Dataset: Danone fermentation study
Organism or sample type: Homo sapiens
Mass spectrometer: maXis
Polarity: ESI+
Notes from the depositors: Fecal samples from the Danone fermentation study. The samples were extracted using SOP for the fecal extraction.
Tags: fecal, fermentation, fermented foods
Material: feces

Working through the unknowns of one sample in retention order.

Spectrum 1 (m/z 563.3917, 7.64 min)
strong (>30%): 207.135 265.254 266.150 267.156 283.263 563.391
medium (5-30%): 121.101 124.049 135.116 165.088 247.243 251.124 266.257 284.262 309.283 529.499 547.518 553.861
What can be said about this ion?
By mass alone: 135.116 C10H15+, 121.101 C9H13+. No confident formula. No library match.

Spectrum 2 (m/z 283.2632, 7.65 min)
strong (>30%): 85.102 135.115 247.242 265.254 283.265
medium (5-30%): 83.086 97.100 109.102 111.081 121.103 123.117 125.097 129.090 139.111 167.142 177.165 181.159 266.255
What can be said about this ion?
The ion is C18H35O2+. This scan alone may not settle the call.

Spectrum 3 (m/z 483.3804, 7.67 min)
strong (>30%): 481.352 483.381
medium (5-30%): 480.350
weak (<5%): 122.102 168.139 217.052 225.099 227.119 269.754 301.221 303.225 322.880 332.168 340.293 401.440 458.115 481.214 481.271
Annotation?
Tentative composition C30H52NaO3+. This scan alone may not settle the call.

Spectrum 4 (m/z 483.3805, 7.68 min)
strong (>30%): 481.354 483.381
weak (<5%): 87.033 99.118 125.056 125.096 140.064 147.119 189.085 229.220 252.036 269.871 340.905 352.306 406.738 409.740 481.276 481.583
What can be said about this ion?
Tentative composition C30H52NaO3+. This scan alone may not settle the call.

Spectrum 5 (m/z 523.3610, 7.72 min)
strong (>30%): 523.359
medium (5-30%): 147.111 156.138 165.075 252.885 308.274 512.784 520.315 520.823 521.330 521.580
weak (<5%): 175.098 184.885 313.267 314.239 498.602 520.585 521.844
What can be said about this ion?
Tentative composition C30H51O7+. This scan alone may not settle the call.

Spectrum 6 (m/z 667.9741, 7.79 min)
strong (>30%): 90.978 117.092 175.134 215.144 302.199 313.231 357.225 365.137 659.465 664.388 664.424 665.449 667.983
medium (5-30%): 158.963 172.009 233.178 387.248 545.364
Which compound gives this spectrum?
By mass alone: 117.092 C6H13O2+. No confident formula. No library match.

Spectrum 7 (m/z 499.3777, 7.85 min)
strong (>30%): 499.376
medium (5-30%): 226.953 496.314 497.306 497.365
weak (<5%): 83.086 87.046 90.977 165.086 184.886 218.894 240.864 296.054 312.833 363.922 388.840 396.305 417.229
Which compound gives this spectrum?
Tentative composition C32H51O4+. This scan alone may not settle the call.

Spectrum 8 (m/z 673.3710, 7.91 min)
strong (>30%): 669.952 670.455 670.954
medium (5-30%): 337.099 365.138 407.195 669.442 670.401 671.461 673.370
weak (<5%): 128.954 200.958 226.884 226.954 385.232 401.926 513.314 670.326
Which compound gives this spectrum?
Tentative composition C39H54NaO8+. Another ion of the same compound would help confirm this. Much of the strong signal is not assigned to this ion.

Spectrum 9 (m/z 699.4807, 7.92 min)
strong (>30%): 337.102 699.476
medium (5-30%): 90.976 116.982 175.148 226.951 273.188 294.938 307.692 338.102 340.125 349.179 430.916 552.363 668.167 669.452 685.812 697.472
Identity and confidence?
Tentative composition C40H68NaO8+.

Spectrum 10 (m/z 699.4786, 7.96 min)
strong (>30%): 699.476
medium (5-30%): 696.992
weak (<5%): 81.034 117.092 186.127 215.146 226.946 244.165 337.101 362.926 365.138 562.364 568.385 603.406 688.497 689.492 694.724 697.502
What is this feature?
Tentative composition C40H68NaO8+. Another ion of the same compound would help confirm this.

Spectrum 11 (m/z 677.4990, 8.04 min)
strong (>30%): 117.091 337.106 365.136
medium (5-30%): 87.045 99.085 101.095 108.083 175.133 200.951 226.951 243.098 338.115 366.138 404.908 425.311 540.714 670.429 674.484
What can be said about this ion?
Tentative composition C40H69O8+. This scan alone may not settle the call.

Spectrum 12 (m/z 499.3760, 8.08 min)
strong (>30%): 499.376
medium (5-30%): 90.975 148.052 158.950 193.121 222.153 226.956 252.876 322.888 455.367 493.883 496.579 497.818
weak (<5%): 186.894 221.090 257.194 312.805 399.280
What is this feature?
Tentative composition C30H52NaO4+. This scan alone may not settle the call.

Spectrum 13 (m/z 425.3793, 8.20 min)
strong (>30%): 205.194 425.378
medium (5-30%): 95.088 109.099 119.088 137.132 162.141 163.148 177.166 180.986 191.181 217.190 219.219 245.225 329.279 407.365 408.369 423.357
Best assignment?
Tentative composition C30H49O+.

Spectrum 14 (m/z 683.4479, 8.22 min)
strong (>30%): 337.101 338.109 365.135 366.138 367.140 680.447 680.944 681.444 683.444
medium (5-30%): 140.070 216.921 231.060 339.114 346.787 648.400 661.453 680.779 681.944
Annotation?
No confident formula. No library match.

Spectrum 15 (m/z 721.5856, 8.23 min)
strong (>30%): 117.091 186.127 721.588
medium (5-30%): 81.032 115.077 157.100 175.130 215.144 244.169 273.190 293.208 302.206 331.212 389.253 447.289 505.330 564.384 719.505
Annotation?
By mass alone: 157.100 C12H13+, 117.091 C6H13O2+. No confident formula. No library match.

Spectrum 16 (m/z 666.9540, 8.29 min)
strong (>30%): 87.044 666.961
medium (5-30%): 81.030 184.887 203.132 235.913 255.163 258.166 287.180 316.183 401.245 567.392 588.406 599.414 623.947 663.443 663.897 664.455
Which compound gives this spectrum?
Losses from the precursor: HNCO to 623.947. By mass alone: 87.044 C4H7O2+. No confident formula. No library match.

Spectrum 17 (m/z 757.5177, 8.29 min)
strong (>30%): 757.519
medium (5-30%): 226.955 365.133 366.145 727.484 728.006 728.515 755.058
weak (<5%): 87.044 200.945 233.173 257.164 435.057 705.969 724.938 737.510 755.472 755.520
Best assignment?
Losses from the precursor: HF to 737.510. By mass alone: 87.044 C4H7O2+. No confident formula. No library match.

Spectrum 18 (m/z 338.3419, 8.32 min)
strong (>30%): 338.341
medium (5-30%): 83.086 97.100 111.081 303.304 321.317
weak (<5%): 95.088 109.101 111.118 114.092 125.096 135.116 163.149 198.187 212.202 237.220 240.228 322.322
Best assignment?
The ion is C22H44NO+.

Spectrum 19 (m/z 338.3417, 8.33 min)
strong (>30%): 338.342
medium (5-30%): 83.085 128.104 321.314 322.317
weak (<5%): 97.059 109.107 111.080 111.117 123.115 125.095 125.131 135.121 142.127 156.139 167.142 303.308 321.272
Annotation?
Likely the lipid FA 22:1 amide (C22H43NO, [M+H]+).

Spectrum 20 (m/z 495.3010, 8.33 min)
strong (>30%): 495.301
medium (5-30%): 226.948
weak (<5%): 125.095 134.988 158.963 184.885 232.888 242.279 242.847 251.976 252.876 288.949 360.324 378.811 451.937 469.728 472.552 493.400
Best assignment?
Tentative composition C29H45NaO3P+. Another ion of the same compound would help confirm this.

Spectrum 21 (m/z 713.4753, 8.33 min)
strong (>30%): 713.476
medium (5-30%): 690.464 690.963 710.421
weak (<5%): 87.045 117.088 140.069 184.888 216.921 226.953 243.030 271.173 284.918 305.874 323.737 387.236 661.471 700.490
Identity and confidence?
By mass alone: 87.045 C4H7O2+. No confident formula. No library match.

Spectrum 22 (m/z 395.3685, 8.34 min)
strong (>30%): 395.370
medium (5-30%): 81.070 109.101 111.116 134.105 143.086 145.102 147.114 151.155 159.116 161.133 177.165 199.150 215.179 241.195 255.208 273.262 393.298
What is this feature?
By mass alone: 161.133 C12H17+, 159.116 C12H15+, 111.116 C8H15+, 109.101 C8H13+, 81.070 C6H9+. No confident formula. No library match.

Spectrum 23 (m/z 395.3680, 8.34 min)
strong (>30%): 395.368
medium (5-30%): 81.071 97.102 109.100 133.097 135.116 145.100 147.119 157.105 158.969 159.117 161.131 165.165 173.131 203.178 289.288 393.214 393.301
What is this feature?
Tentative composition C29H47+. This scan alone may not settle the call.

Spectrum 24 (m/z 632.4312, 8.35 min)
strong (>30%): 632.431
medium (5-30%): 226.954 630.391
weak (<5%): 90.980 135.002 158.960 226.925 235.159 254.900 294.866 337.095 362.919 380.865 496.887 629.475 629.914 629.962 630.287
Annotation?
Tentative composition C33H63NO8P+. This scan alone may not settle the call.

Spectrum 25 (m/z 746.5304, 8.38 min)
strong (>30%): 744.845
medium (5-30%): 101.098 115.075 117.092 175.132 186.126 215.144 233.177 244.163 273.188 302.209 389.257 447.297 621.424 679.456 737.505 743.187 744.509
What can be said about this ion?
By mass alone: 115.075 C6H11O2+. No confident formula. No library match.
